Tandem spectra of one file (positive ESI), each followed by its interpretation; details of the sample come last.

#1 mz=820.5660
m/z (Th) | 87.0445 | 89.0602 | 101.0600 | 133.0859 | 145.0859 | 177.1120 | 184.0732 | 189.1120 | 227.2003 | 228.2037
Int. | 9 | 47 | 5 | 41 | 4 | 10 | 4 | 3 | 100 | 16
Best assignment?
Tentative composition C40H83O16+. The selected precursor is its M+1 isotope peak. (p = 0.53). Observed at 5.2 min.

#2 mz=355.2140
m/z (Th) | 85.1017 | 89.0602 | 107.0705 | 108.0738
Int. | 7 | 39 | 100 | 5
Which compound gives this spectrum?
[M+H]+ of C16H34O6S; probably 2-(2-dodecoxyethoxy)ethyl hydrogen sulfate, CCCCCCCCCCCCOCCOCCOS(=O)(=O)O or a near isomer. Class: Organic sulfuric acids and derivatives. (p = 0.74). Observed at 5.3 min.
Candidates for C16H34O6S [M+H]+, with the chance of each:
2-(2-dodecoxyethoxy)ethyl hydrogen sulfate, CCCCCCCCCCCCOCCOCCOS(=O)(=O)O (74%)
none of these (26%)
Peak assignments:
85.1017 C6H13+
89.0602 C4H9O2+
107.0705 C4H11O3+

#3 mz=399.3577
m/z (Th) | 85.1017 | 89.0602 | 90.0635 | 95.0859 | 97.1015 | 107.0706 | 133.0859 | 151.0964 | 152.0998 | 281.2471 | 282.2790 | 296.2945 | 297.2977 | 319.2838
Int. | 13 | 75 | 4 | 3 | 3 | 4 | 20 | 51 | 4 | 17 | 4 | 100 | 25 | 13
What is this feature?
[M+H]+ of C23H46N2O3; probably pendecamaine, CCCCCCCCCCCCCCCC(=O)NCCC[N+](C)(C)CC(=O)[O-] or a near isomer. Class: Carboxylic acids and derivatives. (p = 0.76). Observed at 5.3 min.
Candidates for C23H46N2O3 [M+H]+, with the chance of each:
pendecamaine, CCCCCCCCCCCCCCCC(=O)NCCC[N+](C)(C)CC(=O)[O-] (76%)
none of these (24%)
Peak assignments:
85.1017 C6H13+
107.0706 C4H11O3+
281.2471 C18H33O2+
296.2945 C19H38NO+

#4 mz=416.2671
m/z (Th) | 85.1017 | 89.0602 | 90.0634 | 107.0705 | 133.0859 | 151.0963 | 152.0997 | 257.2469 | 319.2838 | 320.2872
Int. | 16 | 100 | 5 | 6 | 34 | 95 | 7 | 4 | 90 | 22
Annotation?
[M+NH4]+ of C18H38O7S; probably 2-[2-(2-dodecoxyethoxy)ethoxy]ethyl hydrogen sulfate, CCCCCCCCCCCCOCCOCCOCCOS(=O)(=O)O or a near isomer. Class: Organic sulfuric acids and derivatives. (p = 0.70). Observed at 5.3 min.
Candidates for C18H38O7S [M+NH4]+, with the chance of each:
2-[2-(2-dodecoxyethoxy)ethoxy]ethyl hydrogen sulfate, CCCCCCCCCCCCOCCOCCOCCOS(=O)(=O)O (70%)
none of these (30%)
Peak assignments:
85.1017 C6H13+
89.0602 C4H9O2+
107.0705 C4H11O3+
133.0859 C6H13O3+
151.0963 C6H15O4+
319.2838 C18H39O4+

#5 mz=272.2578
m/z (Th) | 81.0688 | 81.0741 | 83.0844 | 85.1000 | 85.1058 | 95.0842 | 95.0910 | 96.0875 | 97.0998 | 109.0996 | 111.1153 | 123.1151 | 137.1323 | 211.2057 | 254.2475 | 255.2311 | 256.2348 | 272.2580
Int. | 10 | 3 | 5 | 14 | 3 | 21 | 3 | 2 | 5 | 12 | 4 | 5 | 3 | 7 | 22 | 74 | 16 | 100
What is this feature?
Tentative composition C16H34NO2+. This scan alone may not settle the call. (p = 0.77). Observed at 5.3 min.
Peak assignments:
211.2057 C14H27O+
254.2475 C16H32NO+
255.2311 C16H31O2+
272.2580 C16H34NO2+ precursor

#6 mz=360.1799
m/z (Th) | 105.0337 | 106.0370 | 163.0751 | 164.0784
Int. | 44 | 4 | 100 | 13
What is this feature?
Tentatively Di(propylene glycol) dibenzoate, CC(COCC(C)OC(=O)c1ccccc1)OC(=O)c1ccccc1 (C20H22O5, [M+NH4]+). Class: Benzene and substituted derivatives. (p = 0.63). Observed at 5.3 min.
Candidates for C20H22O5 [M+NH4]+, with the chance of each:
Di(propylene glycol) dibenzoate, CC(COCC(C)OC(=O)c1ccccc1)OC(=O)c1ccccc1 (63%)
2-(2-benzoyloxypropoxy)propyl benzoate, CC(COC(=O)c1ccccc1)OCC(C)OC(=O)c1ccccc1 (14%)
2-(1-benzoyloxypropan-2-yloxy)propyl benzoate, CC(COC(=O)c1ccccc1)OC(C)COC(=O)c1ccccc1 (6%)
3-(3-benzoyloxypropoxy)propyl benzoate, O=C(OCCCOCCCOC(=O)c1ccccc1)c1ccccc1 (4%)
none of these (13%)
Peak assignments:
105.0337 C7H5O+
163.0751 C10H11O2+

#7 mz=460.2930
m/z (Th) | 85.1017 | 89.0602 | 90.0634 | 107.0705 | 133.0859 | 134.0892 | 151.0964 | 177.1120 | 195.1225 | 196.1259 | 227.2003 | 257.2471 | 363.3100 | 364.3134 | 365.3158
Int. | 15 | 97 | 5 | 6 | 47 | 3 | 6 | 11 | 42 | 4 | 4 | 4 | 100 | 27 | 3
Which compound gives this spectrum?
[M+NH4]+ of C20H42O8S; probably CCCCCCCCCCCCOCCOCCOCCOCCOS(=O)(=O)O or a near isomer. Class: Organic sulfuric acids and derivatives. (p = 0.75). Observed at 5.3 min.
Candidates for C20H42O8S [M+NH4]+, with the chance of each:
CCCCCCCCCCCCOCCOCCOCCOCCOS(=O)(=O)O (75%)
none of these (25%)
Peak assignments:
85.1017 C6H13+
89.0602 C4H9O2+
107.0705 C4H11O3+
133.0859 C6H13O3+
151.0964 C6H15O4+
177.1120 C8H17O4+
195.1225 C8H19O5+
257.2471 C16H33O2+
363.3100 C20H43O5+

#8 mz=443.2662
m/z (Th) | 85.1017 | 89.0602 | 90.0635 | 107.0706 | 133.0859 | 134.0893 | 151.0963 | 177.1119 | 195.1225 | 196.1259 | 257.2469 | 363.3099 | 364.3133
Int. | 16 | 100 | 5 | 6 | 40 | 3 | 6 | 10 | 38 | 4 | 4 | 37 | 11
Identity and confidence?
[M+H]+ of C20H42O8S; probably CCCCCCCCCCCCOCCOCCOCCOCCOS(=O)(=O)O or a near isomer. Class: Organic sulfuric acids and derivatives. (p = 0.73). Observed at 5.3 min.
Candidates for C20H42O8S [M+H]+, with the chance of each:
CCCCCCCCCCCCOCCOCCOCCOCCOS(=O)(=O)O (73%)
none of these (27%)
Peak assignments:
85.1017 C6H13+
89.0602 C4H9O2+
107.0706 C4H11O3+
133.0859 C6H13O3+
151.0963 C6H15O4+
177.1119 C8H17O4+
195.1225 C8H19O5+
363.3099 C20H43O5+

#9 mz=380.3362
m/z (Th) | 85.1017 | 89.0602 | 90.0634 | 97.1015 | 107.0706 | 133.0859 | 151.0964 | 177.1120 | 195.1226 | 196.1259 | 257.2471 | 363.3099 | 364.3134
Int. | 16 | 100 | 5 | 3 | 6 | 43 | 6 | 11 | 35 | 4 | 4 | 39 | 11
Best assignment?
[M+NH4]+ of C20H42O5; probably 3,6,9,12-Tetraoxatetracosan-1-ol, CCCCCCCCCCCCOCCOCCOCCOCCO or a near isomer. Class: Organooxygen compounds. (p = 0.82). Observed at 5.3 min.
Candidates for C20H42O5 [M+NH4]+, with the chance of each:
3,6,9,12-Tetraoxatetracosan-1-ol, CCCCCCCCCCCCOCCOCCOCCOCCO (82%)
2-[2-[2-[2-(3-methylundecoxy)ethoxy]ethoxy]ethoxy]ethanol, CCCCCCCCC(C)CCOCCOCCOCCOCCO (6%)
none of these (12%)
Peak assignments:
85.1017 C6H13+
107.0706 C4H11O3+
151.0964 C6H15O4+
195.1226 C8H19O5+
363.3099 C20H43O5+

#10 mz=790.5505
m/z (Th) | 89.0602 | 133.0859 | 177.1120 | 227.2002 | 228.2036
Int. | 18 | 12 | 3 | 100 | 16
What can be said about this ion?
[M+NH4]+ of C38H76O15; probably CCCCCCCCCCCC(=O)OCCOCCOCCOCCOCCOCCOCCOCCOCCOCCOCCOCCOCCO or a near isomer. Class: Fatty Acyls. (p = 0.74). Observed at 5.3 min.
Candidates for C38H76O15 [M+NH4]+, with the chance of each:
CCCCCCCCCCCC(=O)OCCOCCOCCOCCOCCOCCOCCOCCOCCOCCOCCOCCOCCO (74%)
none of these (26%)
Peak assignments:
89.0602 C4H9O2+
133.0859 C6H13O3+
227.2002 C14H27O2+

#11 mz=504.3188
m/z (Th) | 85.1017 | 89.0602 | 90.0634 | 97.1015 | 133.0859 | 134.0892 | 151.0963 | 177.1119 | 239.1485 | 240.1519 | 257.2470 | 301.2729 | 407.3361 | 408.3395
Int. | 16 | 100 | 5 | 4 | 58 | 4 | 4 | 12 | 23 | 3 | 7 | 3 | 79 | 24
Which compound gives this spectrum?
[M+NH4]+ of C22H46O9S; probably C12-alkyl-5-ethoxy-sulfate, CCCCCCCCCCCCOCCOCCOCCOCCOCCOS(=O)(=O)O or a near isomer. Class: Organic sulfuric acids and derivatives. (p = 0.74). Observed at 5.3 min.
Candidates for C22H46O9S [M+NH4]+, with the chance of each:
C12-alkyl-5-ethoxy-sulfate, CCCCCCCCCCCCOCCOCCOCCOCCOCCOS(=O)(=O)O (74%)
none of these (26%)
Peak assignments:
85.1017 C6H13+
89.0602 C4H9O2+
133.0859 C6H13O3+
151.0963 C6H15O4+
177.1119 C8H17O4+
239.1485 C10H23O6+
257.2470 C16H33O2+
407.3361 C22H47O6+

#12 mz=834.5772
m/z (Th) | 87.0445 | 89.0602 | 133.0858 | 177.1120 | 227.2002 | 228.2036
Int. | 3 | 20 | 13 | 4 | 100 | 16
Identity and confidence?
[M+NH4]+ of C40H80O16; probably CCCCCCCCCCCC(=O)OCCOCCOCCOCCOCCOCCOCCOCCOCCOCCOCCOCCOCCOCCO or a near isomer. Class: Fatty Acyls. (p = 0.75). Observed at 5.3 min.
Candidates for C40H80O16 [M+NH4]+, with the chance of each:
CCCCCCCCCCCC(=O)OCCOCCOCCOCCOCCOCCOCCOCCOCCOCCOCCOCCOCCOCCO (75%)
none of these (25%)
Peak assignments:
89.0602 C4H9O2+
133.0858 C6H13O3+
227.2002 C14H27O2+

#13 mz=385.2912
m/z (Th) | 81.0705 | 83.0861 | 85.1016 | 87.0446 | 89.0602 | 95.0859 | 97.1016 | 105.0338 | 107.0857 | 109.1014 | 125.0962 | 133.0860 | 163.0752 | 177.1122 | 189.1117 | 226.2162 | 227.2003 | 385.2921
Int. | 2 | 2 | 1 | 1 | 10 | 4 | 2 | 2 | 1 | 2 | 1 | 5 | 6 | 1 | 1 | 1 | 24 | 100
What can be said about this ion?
Ion C20H42NaO5+, likely [M+Na]+ of C20H42O5; structure open. Another ion of the same compound would help confirm this. (p = 0.80). Observed at 5.3 min.
Peak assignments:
81.0705 C6H9+
83.0861 C6H11+
85.1016 C6H13+
87.0446 C4H7O2+
95.0859 C7H11+
97.1016 C7H13+
107.0857 C8H11+
109.1014 C8H13+
125.0962 C8H13O+
189.1117 C9H17O4+
227.2003 C14H27O2+
385.2921 C20H42NaO5+ precursor

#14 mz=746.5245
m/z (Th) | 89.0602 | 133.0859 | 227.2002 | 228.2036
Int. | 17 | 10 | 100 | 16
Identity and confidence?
[M+NH4]+ of C36H72O14; probably CCCCCCCCCCCC(=O)OCCOCCOCCOCCOCCOCCOCCOCCOCCOCCOCCOCCO or a near isomer. Class: Fatty Acyls. (p = 0.71). Observed at 5.3 min.
Candidates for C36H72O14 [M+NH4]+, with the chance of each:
CCCCCCCCCCCC(=O)OCCOCCOCCOCCOCCOCCOCCOCCOCCOCCOCCOCCO (71%)
none of these (29%)
Peak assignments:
89.0602 C4H9O2+
133.0859 C6H13O3+
227.2002 C14H27O2+

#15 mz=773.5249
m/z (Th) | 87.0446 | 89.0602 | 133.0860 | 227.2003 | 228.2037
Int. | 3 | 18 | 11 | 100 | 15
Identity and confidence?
[M+H]+ of C38H76O15; probably CCCCCCCCCCCC(=O)OCCOCCOCCOCCOCCOCCOCCOCCOCCOCCOCCOCCOCCO or a near isomer. Class: Fatty Acyls. (p = 0.73). Observed at 5.4 min.
Candidates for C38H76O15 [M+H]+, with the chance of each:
CCCCCCCCCCCC(=O)OCCOCCOCCOCCOCCOCCOCCOCCOCCOCCOCCOCCOCCO (73%)
none of these (27%)
Peak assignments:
89.0602 C4H9O2+
133.0860 C6H13O3+
227.2003 C14H27O2+

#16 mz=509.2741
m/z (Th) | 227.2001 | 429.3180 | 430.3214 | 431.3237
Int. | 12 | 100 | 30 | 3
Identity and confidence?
[M+Na]+ of C22H46O9S; a weak lead is C12-alkyl-5-ethoxy-sulfate, CCCCCCCCCCCCOCCOCCOCCOCCOCCOS(=O)(=O)O or something close to it. Class: Organic sulfuric acids and derivatives. (p = 0.68). Observed at 5.4 min.
Candidates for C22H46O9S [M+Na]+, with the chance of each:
C12-alkyl-5-ethoxy-sulfate, CCCCCCCCCCCCOCCOCCOCCOCCOCCOS(=O)(=O)O (68%)
none of these (32%)
Peak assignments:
227.2001 C14H27O2+
429.3180 C22H46NaO6+

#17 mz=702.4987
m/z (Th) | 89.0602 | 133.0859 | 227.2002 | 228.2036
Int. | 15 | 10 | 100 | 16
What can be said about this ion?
[M+NH4]+ of C34H68O13; probably CCCCCCCCCCCC(=O)OCCOCCOCCOCCOCCOCCOCCOCCOCCOCCOCCO or a near isomer. Class: Fatty Acyls. (p = 0.76). Observed at 5.4 min.
Candidates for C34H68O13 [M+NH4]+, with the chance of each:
CCCCCCCCCCCC(=O)OCCOCCOCCOCCOCCOCCOCCOCCOCCOCCOCCO (76%)
none of these (24%)
Peak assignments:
89.0602 C4H9O2+
133.0859 C6H13O3+
227.2002 C14H27O2+

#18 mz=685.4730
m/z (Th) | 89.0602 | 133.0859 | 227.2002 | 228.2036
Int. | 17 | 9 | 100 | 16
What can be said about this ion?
[M+H]+ of C34H68O13; probably CCCCCCCCCCCC(=O)OCCOCCOCCOCCOCCOCCOCCOCCOCCOCCOCCO or a near isomer. Class: Fatty Acyls. (p = 0.74). Observed at 5.4 min.
Candidates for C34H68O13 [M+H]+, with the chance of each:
CCCCCCCCCCCC(=O)OCCOCCOCCOCCOCCOCCOCCOCCOCCOCCOCCO (74%)
none of these (26%)
Peak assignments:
89.0602 C4H9O2+
133.0859 C6H13O3+
227.2002 C14H27O2+

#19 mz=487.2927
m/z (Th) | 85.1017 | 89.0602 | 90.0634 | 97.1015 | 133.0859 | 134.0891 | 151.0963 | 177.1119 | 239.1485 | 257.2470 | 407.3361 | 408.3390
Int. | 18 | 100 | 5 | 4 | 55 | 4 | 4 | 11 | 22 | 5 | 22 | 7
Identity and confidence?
[M+H]+ of C22H46O9S; a weak lead is C12-alkyl-5-ethoxy-sulfate, CCCCCCCCCCCCOCCOCCOCCOCCOCCOS(=O)(=O)O or something close to it. Class: Organic sulfuric acids and derivatives. (p = 0.62). Observed at 5.4 min.
Candidates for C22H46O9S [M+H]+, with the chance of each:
C12-alkyl-5-ethoxy-sulfate, CCCCCCCCCCCCOCCOCCOCCOCCOCCOS(=O)(=O)O (62%)
none of these (38%)
Peak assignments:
85.1017 C6H13+
89.0602 C4H9O2+
133.0859 C6H13O3+
151.0963 C6H15O4+
177.1119 C8H17O4+
239.1485 C10H23O6+
257.2470 C16H33O2+
407.3361 C22H47O6+

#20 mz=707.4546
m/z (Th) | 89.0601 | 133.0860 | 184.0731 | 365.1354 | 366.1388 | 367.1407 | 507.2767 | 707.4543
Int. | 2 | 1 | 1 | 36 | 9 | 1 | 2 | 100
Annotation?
[M+Na]+ of C34H68O13; a weak lead is CCCCCCCCCCCC(=O)OCCOCCOCCOCCOCCOCCOCCOCCOCCOCCOCCO or something close to it. Another ion of the same compound would help confirm this. (p = 0.69). Observed at 5.4 min.
Peak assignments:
89.0601 C4H9O2+
507.2767 C22H44NaO11+
707.4543 C34H68NaO13+ precursor

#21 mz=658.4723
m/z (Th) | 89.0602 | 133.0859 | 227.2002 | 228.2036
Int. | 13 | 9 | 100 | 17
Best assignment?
[M+NH4]+ of C32H64O12; a weak lead is CCCCCCCCCCCC(=O)OCCOCCOCCOCCOCCOCCOCCOCCOCCOCCO or something close to it. Class: Fatty Acyls. (p = 0.69). Observed at 5.4 min.
Candidates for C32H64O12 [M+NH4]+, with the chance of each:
CCCCCCCCCCCC(=O)OCCOCCOCCOCCOCCOCCOCCOCCOCCOCCO (69%)
none of these (31%)
Peak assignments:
89.0602 C4H9O2+
133.0859 C6H13O3+
227.2002 C14H27O2+

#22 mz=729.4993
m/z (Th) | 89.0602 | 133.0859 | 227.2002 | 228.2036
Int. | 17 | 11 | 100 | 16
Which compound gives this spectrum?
[M+H]+ of C36H72O14; probably CCCCCCCCCCCC(=O)OCCOCCOCCOCCOCCOCCOCCOCCOCCOCCOCCOCCO or a near isomer. Class: Fatty Acyls. (p = 0.74). Observed at 5.4 min.
Candidates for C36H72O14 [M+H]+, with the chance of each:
CCCCCCCCCCCC(=O)OCCOCCOCCOCCOCCOCCOCCOCCOCCOCCOCCOCCO (74%)
none of these (26%)
Peak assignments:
89.0602 C4H9O2+
133.0859 C6H13O3+
227.2002 C14H27O2+

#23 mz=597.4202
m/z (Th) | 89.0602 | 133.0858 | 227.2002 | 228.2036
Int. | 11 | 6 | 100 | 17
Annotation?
[M+H]+ of C30H60O11; probably CCCCCCCCCCCC(=O)OCCOCCOCCOCCOCCOCCOCCOCCOCCO or a near isomer. Class: Fatty Acyls. (p = 0.70). Observed at 5.4 min.
Candidates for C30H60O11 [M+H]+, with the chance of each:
CCCCCCCCCCCC(=O)OCCOCCOCCOCCOCCOCCOCCOCCOCCO (70%)
none of these (30%)
Peak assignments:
89.0602 C4H9O2+
133.0858 C6H13O3+
227.2002 C14H27O2+

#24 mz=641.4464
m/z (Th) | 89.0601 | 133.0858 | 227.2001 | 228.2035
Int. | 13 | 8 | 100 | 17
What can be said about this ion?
[M+H]+ of C32H64O12; probably CCCCCCCCCCCC(=O)OCCOCCOCCOCCOCCOCCOCCOCCOCCOCCO or a near isomer. Class: Fatty Acyls. (p = 0.78). Observed at 5.4 min.
Candidates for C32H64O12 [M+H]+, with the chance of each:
CCCCCCCCCCCC(=O)OCCOCCOCCOCCOCCOCCOCCOCCOCCOCCO (78%)
none of these (22%)
Peak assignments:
89.0601 C4H9O2+
133.0858 C6H13O3+
227.2001 C14H27O2+

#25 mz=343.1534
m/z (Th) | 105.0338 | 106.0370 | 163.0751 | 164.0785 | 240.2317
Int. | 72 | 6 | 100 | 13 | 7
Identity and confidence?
Tentatively Di(propylene glycol) dibenzoate, CC(COCC(C)OC(=O)c1ccccc1)OC(=O)c1ccccc1 (C20H22O5, [M+H]+). Class: Benzene and substituted derivatives. (p = 0.61). Observed at 5.4 min.
Candidates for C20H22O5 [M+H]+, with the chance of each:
Di(propylene glycol) dibenzoate, CC(COCC(C)OC(=O)c1ccccc1)OC(=O)c1ccccc1 (61%)
2-(2-benzoyloxypropoxy)propyl benzoate, CC(COC(=O)c1ccccc1)OCC(C)OC(=O)c1ccccc1 (11%)
3-(3-benzoyloxypropoxy)propyl benzoate, O=C(OCCCOCCCOC(=O)c1ccccc1)c1ccccc1 (10%)
2-(1-benzoyloxypropan-2-yloxy)propyl benzoate, CC(COC(=O)c1ccccc1)OC(C)COC(=O)c1ccccc1 (9%)
none of these (9%)
Peak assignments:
105.0338 C7H5O+
163.0751 C10H11O2+

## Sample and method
Listed for the study as a whole: Homo sapiens, environmental samples
Instrument: Orbitrap (Q-Exactive)
Preparation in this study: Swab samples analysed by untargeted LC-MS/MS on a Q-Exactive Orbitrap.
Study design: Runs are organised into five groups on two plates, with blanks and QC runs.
Sample: material: swab
